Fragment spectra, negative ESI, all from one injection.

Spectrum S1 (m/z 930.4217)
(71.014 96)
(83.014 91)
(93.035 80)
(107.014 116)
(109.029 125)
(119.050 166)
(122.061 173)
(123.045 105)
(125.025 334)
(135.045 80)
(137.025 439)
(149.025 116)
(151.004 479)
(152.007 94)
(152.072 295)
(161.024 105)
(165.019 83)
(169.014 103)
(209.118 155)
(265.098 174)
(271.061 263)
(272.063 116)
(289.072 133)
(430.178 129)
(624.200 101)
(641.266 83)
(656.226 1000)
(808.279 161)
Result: By mass alone: 152.072 C8H10NO2-, 125.025 C6H5O3-, 123.045 C7H7O2-, 122.061 C7H8NO-, 109.029 C6H5O2-, 93.035 C6H5O-, 83.014 C4H3O2-, 71.014 C3H3O2-. Collision energy 27.5.

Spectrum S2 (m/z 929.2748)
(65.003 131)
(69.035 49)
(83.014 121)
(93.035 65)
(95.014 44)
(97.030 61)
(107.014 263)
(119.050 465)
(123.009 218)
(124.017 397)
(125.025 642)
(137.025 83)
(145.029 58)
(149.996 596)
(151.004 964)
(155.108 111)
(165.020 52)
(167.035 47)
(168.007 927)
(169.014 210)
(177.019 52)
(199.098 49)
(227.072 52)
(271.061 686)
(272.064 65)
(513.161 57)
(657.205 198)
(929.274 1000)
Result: By mass alone: 155.108 C9H15O2-, 125.025 C6H5O3-, 97.030 C5H5O2-, 93.035 C6H5O-, 83.014 C4H3O2-, 69.035 C4H5O-. Collision energy 27.5.

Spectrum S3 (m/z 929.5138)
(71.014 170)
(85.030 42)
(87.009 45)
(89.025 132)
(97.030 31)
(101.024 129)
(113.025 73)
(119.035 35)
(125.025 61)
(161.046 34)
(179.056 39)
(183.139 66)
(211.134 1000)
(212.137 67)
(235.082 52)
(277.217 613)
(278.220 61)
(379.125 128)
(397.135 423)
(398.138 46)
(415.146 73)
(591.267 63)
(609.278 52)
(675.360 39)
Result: By mass alone: 125.025 C6H5O3-, 113.025 C5H5O3-, 101.024 C4H5O3-, 89.025 C3H5O3-, 71.014 C3H3O2-. Collision energy 27.5.

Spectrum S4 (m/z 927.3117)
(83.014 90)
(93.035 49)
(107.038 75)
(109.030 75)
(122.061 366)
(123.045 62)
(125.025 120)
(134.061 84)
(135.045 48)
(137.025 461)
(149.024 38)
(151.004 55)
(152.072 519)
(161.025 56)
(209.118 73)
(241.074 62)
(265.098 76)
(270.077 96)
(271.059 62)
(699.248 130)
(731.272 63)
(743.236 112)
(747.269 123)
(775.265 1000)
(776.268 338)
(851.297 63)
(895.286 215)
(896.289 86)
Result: Losses from the precursor: CH4O to 895.286. By mass alone: 152.072 C8H10NO2-, 125.025 C6H5O3-, 123.045 C7H7O2-, 122.061 C7H8NO-, 109.030 C6H5O2-, 83.014 C4H3O2-. Collision energy 27.5.

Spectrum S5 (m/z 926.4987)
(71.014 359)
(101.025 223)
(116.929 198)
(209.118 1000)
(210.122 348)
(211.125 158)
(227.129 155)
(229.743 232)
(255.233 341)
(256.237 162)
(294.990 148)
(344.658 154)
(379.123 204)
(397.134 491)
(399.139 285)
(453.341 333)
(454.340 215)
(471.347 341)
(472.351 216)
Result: By mass alone: 101.025 C4H5O3-, 71.014 C3H3O2-. Collision energy 27.5.

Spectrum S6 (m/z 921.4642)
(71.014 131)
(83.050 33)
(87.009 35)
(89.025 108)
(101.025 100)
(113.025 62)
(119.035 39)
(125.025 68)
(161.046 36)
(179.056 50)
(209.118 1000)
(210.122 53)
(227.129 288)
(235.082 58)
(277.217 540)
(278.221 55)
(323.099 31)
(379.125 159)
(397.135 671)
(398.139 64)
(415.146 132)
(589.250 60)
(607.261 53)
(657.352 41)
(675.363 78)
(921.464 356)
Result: By mass alone: 125.025 C6H5O3-, 113.025 C5H5O3-, 101.025 C4H5O3-, 89.025 C3H5O3-, 71.014 C3H3O2-. Collision energy 27.5.

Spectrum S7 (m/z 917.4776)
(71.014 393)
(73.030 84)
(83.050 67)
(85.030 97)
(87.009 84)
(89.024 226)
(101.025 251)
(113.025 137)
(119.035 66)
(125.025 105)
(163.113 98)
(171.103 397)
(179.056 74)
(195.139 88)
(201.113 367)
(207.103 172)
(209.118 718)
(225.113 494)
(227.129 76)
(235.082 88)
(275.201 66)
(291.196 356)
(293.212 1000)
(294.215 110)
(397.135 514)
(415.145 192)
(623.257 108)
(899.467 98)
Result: By mass alone: 171.103 C9H15O3-, 163.113 C11H15O-, 125.025 C6H5O3-, 119.035 C4H7O4-, 113.025 C5H5O3-, 101.025 C4H5O3-, 89.024 C3H5O3-, 87.009 C3H3O3-, 85.030 C4H5O2-, 83.050 C5H7O-, 73.030 C3H5O2-, 71.014 C3H3O2-. Collision energy 27.5.

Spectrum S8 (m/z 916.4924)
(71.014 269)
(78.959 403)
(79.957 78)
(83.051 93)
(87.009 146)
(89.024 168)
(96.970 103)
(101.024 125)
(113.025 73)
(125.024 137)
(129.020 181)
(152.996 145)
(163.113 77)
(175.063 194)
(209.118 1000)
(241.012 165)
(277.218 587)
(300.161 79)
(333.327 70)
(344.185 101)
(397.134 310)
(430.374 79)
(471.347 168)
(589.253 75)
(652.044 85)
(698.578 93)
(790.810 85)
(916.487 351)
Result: By mass alone: 163.113 C11H15O-, 129.020 C5H5O4-, 113.025 C5H5O3-, 101.024 C4H5O3-, 89.024 C3H5O3-, 87.009 C3H3O3-, 83.051 C5H7O-, 71.014 C3H3O2-. Collision energy 27.5.

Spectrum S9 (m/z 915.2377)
(93.035 118) [C6H5O-]
(109.030 177) [C6H5O2-]
(119.050 85) [C8H7O-]
(123.045 120) [C7H7O2-]
(125.025 1000) [C6H5O3-]
(137.025 220) [C7H5O3-]
(151.040 136) [C8H7O3-]
(161.025 281) [C9H5O3-]
(163.041 73) [C9H7O3-]
(173.046 288) [C7H9O5-]
(175.040 96) [C10H7O3-]
(187.040 72) [C11H7O3-]
(191.056 96) [C7H11O6-]
(203.071 89) [C12H11O3-]
(205.051 76) [C11H9O4-]
(245.045 66) [C13H9O5-]
(245.082 154) [C14H13O4-]
(255.030 113)
(287.056 137) [C15H11O6-]
(289.072 592) [C15H13O6-]
(299.056 66) [C16H11O6-]
(407.077 642) [C22H15O8-]
(408.080 94)
(425.088 817) [C22H17O9-]
(426.091 125)
(451.103 214) [C24H19O9-]
(577.135 651) [C30H25O12-]
(578.139 153)
Result: Likely formula C46H44O20 ([M-H]-, ion C46H43O20-). Collision energy 27.5.

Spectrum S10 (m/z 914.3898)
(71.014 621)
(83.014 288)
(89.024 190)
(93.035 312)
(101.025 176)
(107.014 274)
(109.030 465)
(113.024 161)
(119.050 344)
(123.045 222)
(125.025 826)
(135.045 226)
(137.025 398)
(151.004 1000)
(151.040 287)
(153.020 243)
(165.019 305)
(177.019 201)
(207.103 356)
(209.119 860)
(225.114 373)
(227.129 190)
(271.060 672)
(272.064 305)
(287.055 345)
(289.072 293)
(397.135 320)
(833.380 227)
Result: By mass alone: 125.025 C6H5O3-, 123.045 C7H7O2-, 113.024 C5H5O3-, 109.030 C6H5O2-, 101.025 C4H5O3-, 93.035 C6H5O-, 89.024 C3H5O3-, 83.014 C4H3O2-, 71.014 C3H3O2-. Collision energy 27.5.

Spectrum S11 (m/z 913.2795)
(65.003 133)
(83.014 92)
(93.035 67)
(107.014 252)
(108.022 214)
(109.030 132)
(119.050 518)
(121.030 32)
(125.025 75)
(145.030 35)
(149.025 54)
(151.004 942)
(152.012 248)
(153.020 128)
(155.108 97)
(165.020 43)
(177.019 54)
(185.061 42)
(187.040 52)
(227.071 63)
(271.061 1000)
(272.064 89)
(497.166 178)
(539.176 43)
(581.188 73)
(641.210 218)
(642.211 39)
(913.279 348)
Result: By mass alone: 155.108 C9H15O2-, 125.025 C6H5O3-, 109.030 C6H5O2-, 93.035 C6H5O-, 83.014 C4H3O2-. Collision energy 27.5.

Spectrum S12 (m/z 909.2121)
(108.022 262) [C6H4O2-•]
(109.030 131) [C6H5O2-]
(117.035 103) [C8H5O-]
(119.050 37)
(145.030 384) [C9H5O2-]
(151.004 106)
(152.012 462) [C7H4O4-•]
(153.020 147) [C7H5O4-]
(163.004 32)
(163.040 38)
(178.999 53)
(243.030 41) [C13H7O5-]
(255.030 150)
(271.025 282)
(300.027 595) [C15H8O7-•]
(301.035 455) [C15H9O7-]
(302.038 40)
(315.072 188) [C13H15O9-]
(447.093 1000) [C21H19O11-]
(448.096 124)
(461.109 968) [C22H21O11-]
(462.112 123)
Result: Best ion formula, uncertain: C43H41O22-. Collision energy 27.5.

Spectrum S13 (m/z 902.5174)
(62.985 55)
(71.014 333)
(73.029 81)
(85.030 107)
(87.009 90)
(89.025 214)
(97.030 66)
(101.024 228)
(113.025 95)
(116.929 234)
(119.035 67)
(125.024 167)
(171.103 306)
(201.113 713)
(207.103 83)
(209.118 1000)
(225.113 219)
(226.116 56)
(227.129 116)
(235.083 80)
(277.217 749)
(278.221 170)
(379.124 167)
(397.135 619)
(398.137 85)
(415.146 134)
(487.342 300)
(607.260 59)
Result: By mass alone: 171.103 C9H15O3-, 125.024 C6H5O3-, 119.035 C4H7O4-, 113.025 C5H5O3-, 101.024 C4H5O3-, 97.030 C5H5O2-, 89.025 C3H5O3-, 87.009 C3H3O3-, 85.030 C4H5O2-, 73.029 C3H5O2-, 71.014 C3H3O2-. Collision energy 27.5.

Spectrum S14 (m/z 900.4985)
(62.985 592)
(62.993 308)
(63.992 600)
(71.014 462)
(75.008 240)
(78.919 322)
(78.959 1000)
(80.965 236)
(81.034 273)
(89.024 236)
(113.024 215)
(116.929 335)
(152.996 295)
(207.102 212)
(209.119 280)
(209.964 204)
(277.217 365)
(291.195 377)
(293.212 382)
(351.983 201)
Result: By mass alone: 89.024 C3H5O3-, 75.008 C2H3O3-, 71.014 C3H3O2-. Collision energy 27.5.

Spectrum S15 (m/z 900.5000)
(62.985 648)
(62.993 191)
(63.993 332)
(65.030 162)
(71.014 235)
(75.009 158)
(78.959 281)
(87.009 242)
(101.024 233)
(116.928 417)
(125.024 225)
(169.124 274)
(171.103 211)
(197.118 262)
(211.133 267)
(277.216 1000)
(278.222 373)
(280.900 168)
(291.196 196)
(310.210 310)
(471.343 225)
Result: By mass alone: 171.103 C9H15O3-, 169.124 C10H17O2-, 125.024 C6H5O3-, 101.024 C4H5O3-, 87.009 C3H3O3-, 75.009 C2H3O3-, 71.014 C3H3O2-. Collision energy 27.5.
